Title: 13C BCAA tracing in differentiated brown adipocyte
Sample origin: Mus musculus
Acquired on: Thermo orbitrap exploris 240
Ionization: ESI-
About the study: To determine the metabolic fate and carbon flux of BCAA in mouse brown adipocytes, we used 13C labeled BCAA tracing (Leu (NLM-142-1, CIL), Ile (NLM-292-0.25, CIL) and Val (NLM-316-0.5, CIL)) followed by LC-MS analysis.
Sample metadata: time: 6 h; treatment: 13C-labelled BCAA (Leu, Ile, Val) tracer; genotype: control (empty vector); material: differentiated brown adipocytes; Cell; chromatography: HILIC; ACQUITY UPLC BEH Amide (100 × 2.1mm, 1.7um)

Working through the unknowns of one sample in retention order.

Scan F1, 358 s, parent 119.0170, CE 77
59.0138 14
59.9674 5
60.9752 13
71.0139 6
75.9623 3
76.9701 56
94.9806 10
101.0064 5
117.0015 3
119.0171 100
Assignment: Likely inorganic or metal-containing ion. A better scan would help confirm this. Confidence 0.78. The spectrum may be mixed.

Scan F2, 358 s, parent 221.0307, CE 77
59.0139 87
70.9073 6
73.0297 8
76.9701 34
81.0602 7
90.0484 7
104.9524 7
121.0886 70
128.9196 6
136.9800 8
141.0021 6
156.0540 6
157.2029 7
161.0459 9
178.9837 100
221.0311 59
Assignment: Likely inorganic or metal-containing ion. A better scan would help confirm this. Confidence 0.78. The spectrum may be mixed.

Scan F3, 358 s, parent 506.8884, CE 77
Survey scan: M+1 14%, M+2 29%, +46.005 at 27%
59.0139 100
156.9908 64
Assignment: Reads as salt cluster ion (C4H6O13F6P2Na3-). Confidence 0.78.

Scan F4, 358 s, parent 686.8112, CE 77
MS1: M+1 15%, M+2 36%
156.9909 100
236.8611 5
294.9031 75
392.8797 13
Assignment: Likely inorganic or metal-containing ion. Confidence 0.80.

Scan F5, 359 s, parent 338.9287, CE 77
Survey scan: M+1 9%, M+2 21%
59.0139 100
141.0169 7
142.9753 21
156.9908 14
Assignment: Reads as salt cluster ion (C5H10O10PK2-). Confidence 0.94.

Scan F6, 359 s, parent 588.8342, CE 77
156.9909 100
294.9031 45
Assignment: Reads as salt cluster ion (C8H7O14ClF3Na4K2-). Confidence 0.71.

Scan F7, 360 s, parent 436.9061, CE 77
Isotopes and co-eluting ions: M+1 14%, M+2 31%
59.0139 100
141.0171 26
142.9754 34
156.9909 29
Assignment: Reads as salt cluster ion (C5H7O14PNa5-). Confidence 0.85.

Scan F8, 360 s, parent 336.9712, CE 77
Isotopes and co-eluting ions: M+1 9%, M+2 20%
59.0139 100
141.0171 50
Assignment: Reads as salt cluster ion (C6H12O10PNaK-). Confidence 0.83.

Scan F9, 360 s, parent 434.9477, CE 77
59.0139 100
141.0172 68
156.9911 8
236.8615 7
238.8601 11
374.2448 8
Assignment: Reads as salt cluster ion (C8H15O12PNaK2-). Confidence 0.86.

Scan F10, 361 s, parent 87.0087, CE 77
40.3785 2
41.0033 14 C2HO- loss of CH2O2
43.2267 2
51.4604 2
60.2815 2
63.1033 2
76.7718 2
87.0088 100 C3H3O3- precursor
Assignment: Composition C3H3O3-; not identified further. A better scan would help confirm this. Confidence 0.98.

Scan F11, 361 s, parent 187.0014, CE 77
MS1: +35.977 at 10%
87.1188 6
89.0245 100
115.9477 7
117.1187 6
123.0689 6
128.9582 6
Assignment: Formula candidates: C3H8O7P- 0.42. Precursor loses H3PO4 to 89.0245. Small ions: 89.0245 C3H5O3-. Commonly read as 89.0245 (lactate), though other structures fit.

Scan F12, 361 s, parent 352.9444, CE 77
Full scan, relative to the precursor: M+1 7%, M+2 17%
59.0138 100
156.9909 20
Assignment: Reads as salt cluster ion (C6H12O10PK2-). Confidence 0.96.

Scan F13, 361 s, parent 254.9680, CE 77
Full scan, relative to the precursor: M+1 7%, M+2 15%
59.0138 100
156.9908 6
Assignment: Reads as salt cluster ion (C6H9O6K2-). A better scan would help confirm this. Confidence 0.95.

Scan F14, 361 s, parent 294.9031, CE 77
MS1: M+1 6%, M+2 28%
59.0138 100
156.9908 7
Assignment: Reads as salt cluster ion (C4H6O8ClK2-). A better scan would help confirm this. Confidence 0.94.

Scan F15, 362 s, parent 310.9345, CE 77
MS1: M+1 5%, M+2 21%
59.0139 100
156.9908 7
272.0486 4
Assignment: Reads as salt cluster ion (C4H10O9PK2-). A better scan would help confirm this. Confidence 0.94.

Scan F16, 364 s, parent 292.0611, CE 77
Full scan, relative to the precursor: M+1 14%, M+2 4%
58.0298 14 C2H4NO-
59.9854 24
72.9698 12
74.0249 45 C2H4NO2-
96.0458 12 C5H6NO-
97.0410 24 C4H5N2O-
98.0248 13 C4H4NO2-
99.0565 50 C4H7N2O-
112.0404 24 C5H6NO2-
112.0770 20 C6H10NO-
113.0358 24 C4H5N2O2-
124.0409 21 C6H6NO2-
125.0358 15 C5H5N2O2-
125.0484 10 C6H7NO2-•
125.9257 12
127.0513 21 C5H7N2O2-
137.0724 11 C7H9N2O-
137.0983 14
140.0721 48 C7H10NO2-
143.0466 15 C5H7N2O3-
152.0355 14 C7H6NO3-
155.0827 100 C7H11N2O2-
165.0669 69 C8H9N2O2-
169.0613 13 C7H9N2O3-
183.0775 91 C8H11N2O3-
217.0286 16 C7H9N2O4S- loss of C2H5NO2
220.1707 14
227.0673 51 C9H11N2O5- loss of H3NOS
236.8046 10
236.8613 50
253.7319 12
Assignment: Best ion formula, uncertain: C9H14N3O6S-. Confidence 0.80.
